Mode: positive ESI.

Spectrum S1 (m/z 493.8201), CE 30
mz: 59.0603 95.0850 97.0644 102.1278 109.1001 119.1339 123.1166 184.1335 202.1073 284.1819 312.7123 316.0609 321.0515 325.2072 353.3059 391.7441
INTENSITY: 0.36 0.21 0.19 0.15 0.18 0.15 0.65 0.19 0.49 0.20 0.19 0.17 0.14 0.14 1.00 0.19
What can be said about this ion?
Small ions: 123.1166 C9H15+, 102.1278 C6H16N+, 97.0644 C6H9O+, 95.0850 C7H11+, 59.0603 C2H7N2+. The spectrum may be mixed. Elutes at 240 s.

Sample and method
Sample origin: Caenorhabditis elegans
Acquired on: Thermo Orbitrap ID-X Tribrid
Time: day 1 adult
Genotype: wild type
Medium: NGM plates with OP50, 51 mM NaCl
Material: whole worms (day 1 adults)
Method: positive mode lipidomics, C18
Sample: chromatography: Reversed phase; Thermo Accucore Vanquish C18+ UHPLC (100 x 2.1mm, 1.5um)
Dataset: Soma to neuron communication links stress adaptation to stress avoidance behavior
